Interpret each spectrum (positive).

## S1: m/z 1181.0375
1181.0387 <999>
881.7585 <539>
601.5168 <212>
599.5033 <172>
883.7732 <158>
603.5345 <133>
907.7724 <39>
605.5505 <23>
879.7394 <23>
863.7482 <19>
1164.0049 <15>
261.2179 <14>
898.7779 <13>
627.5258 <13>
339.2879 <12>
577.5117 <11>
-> Tentative composition C75H138NO8+. Likely class: Glycerolipids. tR 11.2 min.
Peaks: 879.7394 C57H99O6+; 881.7585 C57H101O6+; 883.7732 C57H103O6+; 907.7724 C59H103O6+; 1181.0387 precursor

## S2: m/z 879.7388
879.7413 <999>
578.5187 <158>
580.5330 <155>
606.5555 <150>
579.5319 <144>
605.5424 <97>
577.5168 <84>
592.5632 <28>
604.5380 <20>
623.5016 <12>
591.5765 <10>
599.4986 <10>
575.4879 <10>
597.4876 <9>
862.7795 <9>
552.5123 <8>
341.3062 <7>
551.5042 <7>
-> Tentative composition C57H99O6+. This ion alone may not settle the call. tR 11.2 min.

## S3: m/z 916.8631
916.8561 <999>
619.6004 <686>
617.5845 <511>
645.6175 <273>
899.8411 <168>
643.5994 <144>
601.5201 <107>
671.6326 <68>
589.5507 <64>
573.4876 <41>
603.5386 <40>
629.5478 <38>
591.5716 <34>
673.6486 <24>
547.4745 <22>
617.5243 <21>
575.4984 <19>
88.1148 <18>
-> Neutral losses: NH3 to 899.8411. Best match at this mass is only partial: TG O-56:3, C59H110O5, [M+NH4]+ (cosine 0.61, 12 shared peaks). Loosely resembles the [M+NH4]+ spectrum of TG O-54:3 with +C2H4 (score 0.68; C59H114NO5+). tR 11.2 min.

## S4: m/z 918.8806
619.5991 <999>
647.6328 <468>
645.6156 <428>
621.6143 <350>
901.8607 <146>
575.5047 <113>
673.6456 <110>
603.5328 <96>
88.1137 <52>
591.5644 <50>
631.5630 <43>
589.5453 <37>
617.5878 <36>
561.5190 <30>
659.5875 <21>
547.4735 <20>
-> Tentative composition C59H116NO5+. tR 11.4 min.
Peaks: 619.5991 C41H79O3+; 621.6143 C41H81O3+; 645.6156 C43H81O3+; 647.6328 C43H83O3+; 673.6456 C45H85O3+; 901.8607 C59H113O5+

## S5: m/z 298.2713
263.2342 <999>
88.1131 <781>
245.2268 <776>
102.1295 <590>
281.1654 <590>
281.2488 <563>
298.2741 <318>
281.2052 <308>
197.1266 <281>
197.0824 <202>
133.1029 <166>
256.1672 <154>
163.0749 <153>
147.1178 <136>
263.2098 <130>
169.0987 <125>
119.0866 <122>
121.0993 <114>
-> Neutral losses: H2O + NH3 to 263.2342. tR 12.7 min.

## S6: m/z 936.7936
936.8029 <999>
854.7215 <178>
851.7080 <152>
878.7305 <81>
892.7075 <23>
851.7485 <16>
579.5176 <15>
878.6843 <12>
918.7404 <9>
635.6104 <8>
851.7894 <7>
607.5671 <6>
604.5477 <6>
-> Tentative composition C60H106NO6+. This scan alone may not settle the call. tR 12.3 min.
Peaks: 635.6104 C45H79O+; 851.7080 C55H95O6+; 851.7485 C56H99O5+; 851.7894 C57H103O4+; 854.7215 C54H96NO6+; 878.7305 C57H98O6+•; 936.8029 precursor

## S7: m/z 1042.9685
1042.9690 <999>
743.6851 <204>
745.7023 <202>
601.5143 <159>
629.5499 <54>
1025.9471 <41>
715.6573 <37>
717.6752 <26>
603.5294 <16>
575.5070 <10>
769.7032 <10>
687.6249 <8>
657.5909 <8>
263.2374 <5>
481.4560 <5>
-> Ion formula C67H128NO6+; adduct and structure open. tR 11.8 min.

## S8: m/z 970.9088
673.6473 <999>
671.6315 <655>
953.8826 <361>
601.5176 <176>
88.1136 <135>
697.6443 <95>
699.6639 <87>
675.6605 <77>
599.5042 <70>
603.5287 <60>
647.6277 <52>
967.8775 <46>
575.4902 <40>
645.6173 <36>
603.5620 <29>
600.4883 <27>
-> Tentative composition C63H120NO5+. tR 11.5 min.
Peaks: 601.5176 C39H69O4+; 671.6315 C45H83O3+; 673.6473 C45H85O3+; 675.6605 C45H87O3+; 699.6639 C47H87O3+

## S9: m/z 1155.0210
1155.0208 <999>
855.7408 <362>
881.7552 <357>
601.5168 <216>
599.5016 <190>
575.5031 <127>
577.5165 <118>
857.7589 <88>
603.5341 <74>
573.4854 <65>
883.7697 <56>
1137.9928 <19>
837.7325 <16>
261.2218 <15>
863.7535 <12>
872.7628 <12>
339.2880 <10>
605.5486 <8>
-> Tentatively CCCCCC=CCC=CCCCCCCCC(=O)OCC(COC(=O)CCCCCCCC=CCC=CCCCCC)OC(=O)CCCCCC(CCCCCCCCCCC)OC(=O)CCCCCCCCCCCCCCC or a related isomer (C73H132O8, [M+NH4]+). tR 11.1 min.
Candidates for C73H132O8 [M+NH4]+, with the chance of each: CCCCCC=CCC=CCCCCCCCC(=O)OCC(COC(=O)CCCCCCCC=CCC=CCCCCC)OC(=O)CCCCCCCC(CCCCCCCCC)OC(=O)CCCCCCCCCCCCCCC (0.22); CCCCCC=CCC=CCCCCCCCC(=O)OCC(COC(=O)CCCCCCCC=CCC=CCCCCC)OC(=O)CCCCCC(CCCCCCCCCCC)OC(=O)CCCCCCCCCCCCCCC (0.18); CCCCCC=CCC=CCCCCCCCC(=O)OCC(COC(=O)CCCCCCCC=CCC=CCCCCC)OC(=O)CCCC(CCCCCCCCCCCCC)OC(=O)CCCCCCCCCCCCCCC (0.13); not listed (0.47)
Peaks: 261.2218 C18H29O+; 837.7325 C55H97O5+; 855.7408 C55H99O6+; 857.7589 C55H101O6+; 881.7552 C57H101O6+; 883.7697 C57H103O6+; 1137.9928 C73H133O8+; 1155.0208 precursor

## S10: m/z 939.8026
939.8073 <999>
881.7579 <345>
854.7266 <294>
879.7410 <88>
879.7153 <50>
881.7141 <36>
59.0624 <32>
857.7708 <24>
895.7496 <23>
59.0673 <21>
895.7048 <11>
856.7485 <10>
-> Tentative composition C59H107N2O6+. This ion alone may not settle the call. tR 11.9 min.
Peaks: 854.7266 C54H96NO6+; 879.7410 C57H99O6+; 881.7579 C57H101O6+; 895.7496 C56H99N2O6+; 939.8073 precursor

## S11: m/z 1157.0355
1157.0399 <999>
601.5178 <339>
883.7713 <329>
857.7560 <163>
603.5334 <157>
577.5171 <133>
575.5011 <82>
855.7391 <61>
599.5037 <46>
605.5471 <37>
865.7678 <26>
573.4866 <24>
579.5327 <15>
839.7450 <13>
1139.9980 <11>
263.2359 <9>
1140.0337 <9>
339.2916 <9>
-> C73H138NO8+; most likely C73H134O8 as [M+NH4]+. No structure assigned. tR 11.3 min.

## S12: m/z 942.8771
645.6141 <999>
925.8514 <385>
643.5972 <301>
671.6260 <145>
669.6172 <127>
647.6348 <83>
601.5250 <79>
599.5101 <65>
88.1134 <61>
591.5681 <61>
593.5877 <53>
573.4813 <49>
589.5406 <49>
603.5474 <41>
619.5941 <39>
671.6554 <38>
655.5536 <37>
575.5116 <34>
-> Tentative composition C61H114NO5+. tR 11.2 min.

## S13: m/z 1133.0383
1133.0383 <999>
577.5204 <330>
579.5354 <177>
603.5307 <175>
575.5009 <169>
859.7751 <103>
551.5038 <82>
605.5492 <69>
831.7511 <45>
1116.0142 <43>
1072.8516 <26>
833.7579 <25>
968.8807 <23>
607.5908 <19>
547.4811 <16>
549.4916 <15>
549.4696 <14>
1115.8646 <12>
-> Ion formula C71H138NO8+; adduct and structure open. tR 11.5 min.

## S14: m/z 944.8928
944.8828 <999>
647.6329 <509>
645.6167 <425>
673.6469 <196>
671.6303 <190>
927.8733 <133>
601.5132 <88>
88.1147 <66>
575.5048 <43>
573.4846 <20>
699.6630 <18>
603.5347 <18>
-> Neutral losses: NH3 to 927.8733. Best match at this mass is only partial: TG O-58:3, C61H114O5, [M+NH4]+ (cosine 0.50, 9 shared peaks). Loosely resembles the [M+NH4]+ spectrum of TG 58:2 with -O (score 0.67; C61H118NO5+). tR 11.4 min.

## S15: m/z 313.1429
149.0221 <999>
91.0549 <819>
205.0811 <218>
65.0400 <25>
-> Ion formula C19H21O4+; adduct and structure open. This scan alone may not settle the call. tR 11.6 min.

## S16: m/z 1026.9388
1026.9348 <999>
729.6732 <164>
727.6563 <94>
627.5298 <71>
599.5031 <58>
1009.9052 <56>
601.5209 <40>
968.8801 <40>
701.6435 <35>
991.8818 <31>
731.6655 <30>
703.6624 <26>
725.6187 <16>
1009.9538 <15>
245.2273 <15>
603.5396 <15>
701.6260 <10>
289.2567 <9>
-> C66H124NO6+; most likely C66H120O6 as [M+NH4]+. No structure assigned. tR 11.5 min.
Peaks: 245.2273 C18H29+; 599.5031 C39H67O4+; 601.5209 C39H69O4+; 701.6435 C46H85O4+; 703.6624 C46H87O4+; 727.6563 C48H87O4+; 729.6732 C48H89O4+; 968.8801 C63H116O6+•; 1026.9348 precursor

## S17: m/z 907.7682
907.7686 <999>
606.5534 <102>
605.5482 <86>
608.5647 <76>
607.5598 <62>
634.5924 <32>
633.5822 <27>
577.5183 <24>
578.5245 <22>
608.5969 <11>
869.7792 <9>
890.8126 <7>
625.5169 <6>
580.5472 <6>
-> Tentative composition C57H104NaO6+. tR 11.1 min.
Peaks: 607.5598 C37H76NaO4+; 907.7686 precursor

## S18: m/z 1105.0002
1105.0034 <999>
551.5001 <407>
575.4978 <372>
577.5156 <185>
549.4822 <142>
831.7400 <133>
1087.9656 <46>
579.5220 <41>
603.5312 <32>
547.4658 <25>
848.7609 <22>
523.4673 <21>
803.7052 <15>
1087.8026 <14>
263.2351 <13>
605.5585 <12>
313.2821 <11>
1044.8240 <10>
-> Ion formula C69H134NO8+; adduct and structure open. tR 11.2 min.

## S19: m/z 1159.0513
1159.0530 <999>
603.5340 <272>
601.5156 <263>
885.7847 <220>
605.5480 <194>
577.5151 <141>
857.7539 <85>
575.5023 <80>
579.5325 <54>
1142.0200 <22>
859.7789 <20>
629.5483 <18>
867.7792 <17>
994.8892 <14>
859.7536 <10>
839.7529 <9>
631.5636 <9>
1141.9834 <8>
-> Ion formula C73H140NO8+; adduct and structure open. tR 11.5 min.

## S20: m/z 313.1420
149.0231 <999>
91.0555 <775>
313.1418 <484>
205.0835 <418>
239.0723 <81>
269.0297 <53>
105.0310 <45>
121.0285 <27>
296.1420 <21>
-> Ion formula C19H21O4+; adduct and structure open. This scan alone may not settle the call. tR 12.1 min.

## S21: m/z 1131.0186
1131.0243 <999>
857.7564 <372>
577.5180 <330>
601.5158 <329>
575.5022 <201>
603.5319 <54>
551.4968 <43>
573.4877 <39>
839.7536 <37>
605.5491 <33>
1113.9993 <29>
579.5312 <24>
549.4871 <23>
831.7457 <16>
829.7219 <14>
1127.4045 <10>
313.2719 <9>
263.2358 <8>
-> C71H136NO8+; most likely C71H132O8 as [M+NH4]+. No structure assigned. tR 11.3 min.

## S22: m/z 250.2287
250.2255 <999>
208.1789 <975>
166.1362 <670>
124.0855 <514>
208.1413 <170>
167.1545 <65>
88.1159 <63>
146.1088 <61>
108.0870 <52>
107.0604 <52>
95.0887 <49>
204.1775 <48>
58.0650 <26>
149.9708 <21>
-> Low-mass fragments fit 167.1545 C10H19N2+, 107.0604 C6H7N2+. tR 11.4 min.

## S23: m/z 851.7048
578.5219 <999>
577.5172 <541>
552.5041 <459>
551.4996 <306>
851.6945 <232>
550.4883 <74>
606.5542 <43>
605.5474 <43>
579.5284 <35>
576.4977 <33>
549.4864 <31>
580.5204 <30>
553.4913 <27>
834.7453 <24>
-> Tentative composition C53H96NaO6+. tR 11.3 min.
Peaks: 551.4996 C33H68NaO4+

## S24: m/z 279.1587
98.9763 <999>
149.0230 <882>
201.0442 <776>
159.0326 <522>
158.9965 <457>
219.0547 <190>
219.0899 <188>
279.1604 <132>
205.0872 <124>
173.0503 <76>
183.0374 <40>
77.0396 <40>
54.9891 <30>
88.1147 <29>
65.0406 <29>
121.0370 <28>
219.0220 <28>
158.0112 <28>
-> Reads as calcium adduct ion (CaC10H27N2O4+). tR 11.9 min.

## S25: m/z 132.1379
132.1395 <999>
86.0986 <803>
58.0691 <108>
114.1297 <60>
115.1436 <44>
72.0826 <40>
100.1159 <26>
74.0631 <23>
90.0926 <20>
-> Ion formula C7H18NO+; adduct and structure open. This scan alone may not settle the call. tR 11.2 min.

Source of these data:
Sample metadata: method: positive ion mode; run type: pooled QC
Study: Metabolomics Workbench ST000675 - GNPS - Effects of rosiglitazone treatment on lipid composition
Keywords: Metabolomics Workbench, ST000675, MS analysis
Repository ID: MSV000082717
